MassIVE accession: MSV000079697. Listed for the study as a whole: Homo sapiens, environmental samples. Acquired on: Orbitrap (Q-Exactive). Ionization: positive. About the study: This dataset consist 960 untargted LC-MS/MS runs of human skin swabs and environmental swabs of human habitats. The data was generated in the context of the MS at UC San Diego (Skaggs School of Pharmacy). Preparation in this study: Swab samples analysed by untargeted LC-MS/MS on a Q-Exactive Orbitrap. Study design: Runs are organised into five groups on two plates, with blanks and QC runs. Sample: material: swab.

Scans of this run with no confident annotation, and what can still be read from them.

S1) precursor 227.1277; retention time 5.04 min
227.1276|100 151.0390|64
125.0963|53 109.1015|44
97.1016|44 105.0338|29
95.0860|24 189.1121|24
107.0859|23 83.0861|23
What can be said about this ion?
Ion formula C12H19O4+; adduct and structure open. May be an in-source fragment. Estimated probability 0.98.
Annotated peaks: m/z 227.1276 C12H19O4+ precursor; m/z 189.1121 C9H17O4+ loss of C3H2; m/z 109.1015 C8H13+ loss of C4H6O4; m/z 107.0859 C8H11+ loss of C4H8O4; m/z 105.0338 C7H5O+ loss of C5H14O3; m/z 97.1016 C7H13+ loss of C5H6O4; m/z 95.0860 C7H11+ loss of C5H8O4; m/z 83.0861 C6H11+ loss of C6H8O4

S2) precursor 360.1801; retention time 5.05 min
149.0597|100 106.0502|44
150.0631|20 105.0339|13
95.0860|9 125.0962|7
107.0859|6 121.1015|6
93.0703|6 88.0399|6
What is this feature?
Best ion formula, uncertain: C20H26NO5+. This scan alone may not settle the call. Estimated probability 0.72.
Annotated peaks: m/z 149.0597 C9H9O2+; m/z 107.0859 C8H11+; m/z 105.0339 C7H5O+; m/z 95.0860 C7H11+; m/z 93.0703 C7H9+

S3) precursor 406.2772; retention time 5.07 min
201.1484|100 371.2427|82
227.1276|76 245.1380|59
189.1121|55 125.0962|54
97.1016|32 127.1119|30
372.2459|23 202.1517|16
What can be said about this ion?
Best ion formula, uncertain: C20H40NO7+.
Annotated peaks: m/z 371.2427 C20H35O6+ loss of H2O + NH3; m/z 245.1380 C12H21O5+ loss of C8H19NO2; m/z 201.1484 C11H21O3+; m/z 189.1121 C9H17O4+; m/z 127.1119 C8H15O+; m/z 97.1016 C7H13+

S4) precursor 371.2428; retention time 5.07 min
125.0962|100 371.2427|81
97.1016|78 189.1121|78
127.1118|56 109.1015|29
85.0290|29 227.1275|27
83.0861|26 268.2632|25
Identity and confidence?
C20H35O6+; most likely C20H34O6 as [M+H]+. No structure assigned. Estimated probability 0.82.
Annotated peaks: m/z 371.2427 C20H35O6+ precursor; m/z 227.1275 C12H19O4+ loss of C8H16O2; m/z 189.1121 C9H17O4+ loss of C11H18O2; m/z 127.1118 C8H15O+; m/z 109.1015 C8H13+; m/z 97.1016 C7H13+; m/z 85.0290 C4H5O2+; m/z 83.0861 C6H11+

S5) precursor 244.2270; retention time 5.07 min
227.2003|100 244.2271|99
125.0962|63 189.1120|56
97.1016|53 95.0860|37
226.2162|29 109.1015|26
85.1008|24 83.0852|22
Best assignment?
[M+H]+ of C14H29NO2; a weak lead is N-lauroylethanolamine, CCCCCCCCCCCC(=O)NCCO or something close to it. Estimated probability 0.68.
Annotated peaks: m/z 244.2271 C14H30NO2+ precursor; m/z 227.2003 C14H27O2+ loss of NH3; m/z 226.2162 C14H28NO+ loss of H2O; m/z 109.1015 C8H13+ loss of C6H17NO2; m/z 97.1016 C7H13+ loss of C7H17NO2; m/z 95.0860 C7H11+ loss of C7H19NO2; m/z 85.1008 C6H13+ loss of C8H17NO2; m/z 83.0852 C6H11+ loss of C8H19NO2

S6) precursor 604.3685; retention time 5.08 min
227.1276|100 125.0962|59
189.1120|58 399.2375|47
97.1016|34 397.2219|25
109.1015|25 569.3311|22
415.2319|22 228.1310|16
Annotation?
Best ion formula, uncertain: C30H54NO11+.
Annotated peaks: m/z 569.3311 C30H49O10+ loss of H2O + NH3; m/z 415.2319 C21H35O8+ loss of C9H19NO3; m/z 399.2375 C21H35O7+; m/z 397.2219 C21H33O7+; m/z 227.1276 C12H19O4+; m/z 189.1120 C9H17O4+; m/z 109.1015 C8H13+; m/z 97.1016 C7H13+

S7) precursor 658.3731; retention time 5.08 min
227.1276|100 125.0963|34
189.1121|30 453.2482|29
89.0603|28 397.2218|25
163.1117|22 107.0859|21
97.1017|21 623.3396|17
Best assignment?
Low-mass fragments fit 107.0859 C8H11+, 97.1017 C7H13+, 89.0603 C4H9O2+. Often a marker: 89.0603 (polyethylene glycol unit); isomers are possible.

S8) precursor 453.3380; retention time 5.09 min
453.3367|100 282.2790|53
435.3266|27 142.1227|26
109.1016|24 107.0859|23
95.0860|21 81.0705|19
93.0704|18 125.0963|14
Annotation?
Ion formula C30H45O3+; adduct and structure open. Estimated probability 0.95.
Annotated peaks: m/z 453.3367 C30H45O3+ precursor; m/z 435.3266 C30H43O2+ loss of H2O; m/z 109.1016 C8H13+; m/z 107.0859 C8H11+; m/z 95.0860 C7H11+; m/z 93.0704 C7H9+; m/z 81.0705 C6H9+

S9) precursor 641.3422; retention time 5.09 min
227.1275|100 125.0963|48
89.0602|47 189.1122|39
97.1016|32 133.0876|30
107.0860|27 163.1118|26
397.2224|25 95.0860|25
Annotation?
Low-mass fragments fit 107.0860 C8H11+, 97.1016 C7H13+, 95.0860 C7H11+, 89.0602 C4H9O2+. Often a marker: 89.0602 (polyethylene glycol unit); isomers are possible.

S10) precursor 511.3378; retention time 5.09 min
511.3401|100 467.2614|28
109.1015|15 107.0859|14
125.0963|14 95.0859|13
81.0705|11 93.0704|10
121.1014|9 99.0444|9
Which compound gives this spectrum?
Best ion formula, uncertain: C30H48NaO5+. Estimated probability 0.62.
Annotated peaks: m/z 511.3401 C30H48NaO5+ precursor; m/z 109.1015 C8H13+; m/z 107.0859 C8H11+; m/z 99.0444 C5H7O2+; m/z 95.0859 C7H11+; m/z 93.0704 C7H9+; m/z 81.0705 C6H9+

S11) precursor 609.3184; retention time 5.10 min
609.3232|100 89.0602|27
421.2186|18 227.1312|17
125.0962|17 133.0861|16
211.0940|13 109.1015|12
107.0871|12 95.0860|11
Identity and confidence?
Low-mass fragments fit 133.0861 C6H13O3+, 109.1015 C8H13+, 95.0860 C7H11+, 89.0602 C4H9O2+. Often a marker: 133.0861 (polyethylene glycol unit), 89.0602 (polyethylene glycol unit); isomers are possible.

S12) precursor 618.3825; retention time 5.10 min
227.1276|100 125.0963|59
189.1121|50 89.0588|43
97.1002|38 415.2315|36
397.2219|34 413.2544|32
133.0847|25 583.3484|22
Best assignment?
Best ion formula, uncertain: C31H56NO11+.
Annotated peaks: m/z 583.3484 C31H51O10+ loss of H2O + NH3; m/z 415.2315 C21H35O8+; m/z 413.2544 C22H37O7+; m/z 397.2219 C21H33O7+; m/z 227.1276 C12H19O4+; m/z 189.1121 C9H17O4+; m/z 89.0588 C4H9O2+

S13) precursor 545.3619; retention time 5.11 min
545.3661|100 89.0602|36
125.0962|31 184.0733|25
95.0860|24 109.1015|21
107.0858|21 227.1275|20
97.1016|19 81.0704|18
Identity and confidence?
Formula candidates: C28H53N2O6S+ 0.54. Assuming C28H53N2O6S+: fragment formulas: 227.1275 C12H19O4+, 109.1015 C8H13+, 107.0858 C8H11+, 97.1016 C7H13+, 95.0860 C7H11+, 81.0704 C6H9+.

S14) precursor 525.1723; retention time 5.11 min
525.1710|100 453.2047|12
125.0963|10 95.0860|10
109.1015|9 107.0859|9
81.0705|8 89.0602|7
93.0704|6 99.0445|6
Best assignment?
C26H30NaO10+; most likely C26H30O10 as [M+Na]+. No structure assigned. Another ion of the same compound would help confirm this. Estimated probability 0.72.
Annotated peaks: m/z 525.1710 C26H30NaO10+ precursor; m/z 109.1015 C8H13+; m/z 107.0859 C8H11+; m/z 99.0445 C5H7O2+; m/z 95.0860 C7H11+; m/z 93.0704 C7H9+; m/z 89.0602 C4H9O2+; m/z 81.0705 C6H9+

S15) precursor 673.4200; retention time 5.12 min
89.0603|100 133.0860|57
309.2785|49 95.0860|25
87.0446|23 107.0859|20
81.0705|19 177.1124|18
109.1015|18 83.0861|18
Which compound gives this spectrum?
Best ion formula, uncertain: C31H62NO14+. The selected precursor is its M+1 isotope peak. Estimated probability 0.64.
